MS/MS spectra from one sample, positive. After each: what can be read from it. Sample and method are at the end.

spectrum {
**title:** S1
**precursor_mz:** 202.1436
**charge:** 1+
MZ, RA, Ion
184.1333, 100, C10H18NO2+ (loss of H2O)
121.1013, 36, C9H13+ (loss of CH7NO3)
139.1117, 20, C9H15O+ (loss of CH5NO2)
167.1070, 13, C10H15O2+ (loss of H2O + NH3)
138.1279, 13, C9H16N+ (loss of CH2O2 + H2O)
156.1385, 12, C9H18NO+ (loss of CH2O2)
149.0963, 12, C10H13O+ (loss of 2 H2O + NH3)
185.1174, 10, C10H17O3+ (loss of NH3)
93.0700, 8, C7H9+
86.0602, 8, C4H8NO+
97.1012, 8, C7H13+
81.0702, 7, C6H9+
166.1230, 6, C10H16NO+ (loss of 2 H2O)
107.0855, 6, C8H11+ (loss of C2H9NO3)
128.0339, 3, 
131.0857, 3, 
161.0471, 3, 
97.0651, 3, 
174.0912, 2, 
202.1422, 2, C10H20NO3+ precursor
160.1209, 2, 
}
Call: Tentatively 10-amino-10-oxodecanoic acid, NC(=O)CCCCCCCCC(=O)O (C10H19NO3, [M+H]+). Class: Fatty Acyls. (p = 0.62). Elutes at 2.6 min.
Possible structures for C10H19NO3 [M+H]+ (probability): 10-amino-10-oxodecanoic acid, NC(=O)CCCCCCCCC(=O)O (0.62) | 8-amino-3,6-dimethyl-8-oxooctanoic acid, CC(CCC(C)CC(=O)O)CC(N)=O (0.08) | none of these (0.30)

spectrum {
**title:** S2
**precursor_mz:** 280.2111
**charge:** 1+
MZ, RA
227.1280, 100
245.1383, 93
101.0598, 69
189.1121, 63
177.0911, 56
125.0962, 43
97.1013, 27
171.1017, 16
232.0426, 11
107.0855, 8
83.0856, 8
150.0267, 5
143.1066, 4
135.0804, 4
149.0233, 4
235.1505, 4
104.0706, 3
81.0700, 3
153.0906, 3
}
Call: Ion formula probably C13H30NO5+. Much of the strong signal is not assigned to this ion. Elutes at 2.6 min.

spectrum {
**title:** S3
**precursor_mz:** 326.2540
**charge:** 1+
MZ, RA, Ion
117.0911, 100, C6H13O2+
309.2266, 48, C15H33O6+ (loss of NH3)
175.1329, 32, C9H19O3+
193.1435, 7, C9H21O4+
233.1749, 6, C12H25O4+ (loss of C3H11NO2)
99.0806, 4, C6H11O+
115.0753, 4, 
251.1853, 4, 
101.0963, 3, 
}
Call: [M+NH4]+ of C15H32O6; a weak lead is PPG (5), CC(O)COC(C)COC(C)COC(C)COC(C)CO or something close to it. (p = 0.57). Elutes at 2.8 min.
Possible structures for C15H32O6 [M+NH4]+ (probability): PPG (5), CC(O)COC(C)COC(C)COC(C)COC(C)CO (0.33) | OCCCOCCCOCCCOCCCOCCCO (0.22) | CC(O)COCC(C)OCC(C)OCC(C)OCC(C)O (in silico) (0.06) | CC(O)COC(C)COCC(C)OCC(C)OCC(C)O (0.04) | CC(O)COCC(C)OC(C)COCC(C)OC(C)CO (0.03) | none of these (0.32)

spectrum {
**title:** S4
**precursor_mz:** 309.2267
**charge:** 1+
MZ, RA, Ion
117.0911, 100, C6H13O2+
175.1330, 19, C9H19O3+
309.2242, 8, C15H33O6+ precursor
99.0806, 6, C6H11O+
164.1283, 6, 
115.0754, 4, C6H11O2+
193.1434, 4, 
233.1748, 3, 
101.0962, 3, 
}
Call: [M+H]+ of C15H32O6; a weak lead is PPG (5), CC(O)COC(C)COC(C)COC(C)COC(C)CO or something close to it. (p = 0.51). Elutes at 2.8 min.
Possible structures for C15H32O6 [M+H]+ (probability): PPG (5), CC(O)COC(C)COC(C)COC(C)COC(C)CO (0.20) | OCCCOCCCOCCCOCCCOCCCO (0.10) | CC(O)COCC(C)OC(C)COCC(C)OC(C)CO (0.08) | CC(O)COC(C)COCC(C)OCC(C)OCC(C)O (0.05) | CC(O)COCC(C)OCC(C)OCC(C)OCC(C)O (in silico) (0.03) | none of these (0.54)

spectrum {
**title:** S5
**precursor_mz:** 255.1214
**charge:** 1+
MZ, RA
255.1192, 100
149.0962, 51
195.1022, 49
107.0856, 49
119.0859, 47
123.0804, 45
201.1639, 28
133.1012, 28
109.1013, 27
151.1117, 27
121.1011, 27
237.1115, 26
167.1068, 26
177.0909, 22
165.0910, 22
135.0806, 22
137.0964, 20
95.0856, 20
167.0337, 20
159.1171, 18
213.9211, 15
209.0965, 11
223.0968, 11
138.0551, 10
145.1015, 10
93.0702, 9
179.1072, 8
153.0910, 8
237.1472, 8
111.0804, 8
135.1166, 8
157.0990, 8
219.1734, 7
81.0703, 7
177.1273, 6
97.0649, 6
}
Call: Losses from the precursor: H2O to 237.1115. Ranked ion formulas (unconfirmed): C13H19O5+, score 0.82. The first would be C13H18O5 as [M+H]+. Under C13H19O5+: assigned ions: 237.1115 C13H17O4+, 223.0968 C12H15O4+, 195.1022 C11H15O3+, 179.1072 C11H15O2+, 177.1273 C12H17O+, 177.0909 C11H13O2+, 167.1068 C10H15O2+, 167.0337 C8H7O4+, 165.0910 C10H13O2+, 159.1171 C12H15+, 153.0910 C9H13O2+, 151.1117 C10H15O+, 149.0962 C10H13O+, 145.1015 C11H13+, 137.0964 C9H13O+, 135.1166 C10H15+, 135.0806 C9H11O+, 133.1012 C10H13+, 123.0804 C8H11O+, 121.1011 C9H13+, 119.0859 C9H11+, 111.0804 C7H11O+, 109.1013 C8H13+, 107.0856 C8H11+, 97.0649 C6H9O+, 95.0856 C7H11+, 93.0702 C7H9+, 81.0703 C6H9+. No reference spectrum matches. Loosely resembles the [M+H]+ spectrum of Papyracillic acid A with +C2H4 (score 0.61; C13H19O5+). Elutes at 2.9 min.

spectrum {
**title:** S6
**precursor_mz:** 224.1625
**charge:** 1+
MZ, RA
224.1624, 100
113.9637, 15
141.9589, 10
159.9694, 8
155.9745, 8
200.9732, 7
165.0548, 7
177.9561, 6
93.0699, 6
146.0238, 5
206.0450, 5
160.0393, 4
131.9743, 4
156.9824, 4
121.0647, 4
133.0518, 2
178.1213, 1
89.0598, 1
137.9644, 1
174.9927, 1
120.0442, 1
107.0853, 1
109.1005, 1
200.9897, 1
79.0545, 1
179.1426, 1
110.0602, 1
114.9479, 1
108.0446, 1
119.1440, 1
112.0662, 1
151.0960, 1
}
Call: The ion is C11H23NNaO2+. Another ion of the same compound would help confirm this. Elutes at 3.1 min.

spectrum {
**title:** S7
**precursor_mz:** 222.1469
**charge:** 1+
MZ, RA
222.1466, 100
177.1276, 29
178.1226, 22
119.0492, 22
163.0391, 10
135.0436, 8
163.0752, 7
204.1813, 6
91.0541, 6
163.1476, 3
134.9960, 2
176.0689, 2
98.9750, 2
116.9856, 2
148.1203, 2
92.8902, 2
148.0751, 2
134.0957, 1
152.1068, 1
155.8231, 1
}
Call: Fragments with one fitting formula: 163.1476 C12H19+, 91.0541 C7H7+. Often a marker: 91.0541 (benzyl or tropylium); isomers are possible. No confident formula. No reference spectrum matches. Elutes at 3.2 min.

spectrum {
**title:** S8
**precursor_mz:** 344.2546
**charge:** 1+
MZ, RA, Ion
299.1960, 100, C15H27N2O4+ (loss of C2H7N)
267.1702, 38, C14H23N2O3+ (loss of C3H11NO)
271.2014, 26, C14H27N2O3+ (loss of C3H7NO)
239.1756, 18, C13H23N2O2+
86.0602, 11, C4H8NO+
113.0710, 8, C5H9N2O+
200.1641, 7, C11H22NO2+
141.0658, 6, C6H9N2O2+
309.1695, 5, 
344.2549, 3, C17H34N3O4+ precursor
114.0549, 3, 
}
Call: Ion formula probably C17H34N3O4+. (p = 0.72). Elutes at 3.4 min.
Possible structures for C17H33N3O4 [M+H]+ (probability): CN(C)CCN(C)C1C(CNC(=O)C2CCCC2)OC(CO)C1O (0.12) | none of these (0.88)

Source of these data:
Source: Amycolatopsis
MS platform: Q-Exactive
Study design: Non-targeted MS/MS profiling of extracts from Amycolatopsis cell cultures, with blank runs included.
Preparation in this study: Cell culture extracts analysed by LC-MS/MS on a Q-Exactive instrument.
Sample: method: Q-Exactive LC-MS/MS; material: cell culture extract
Title: Amycolatopsis Extracts
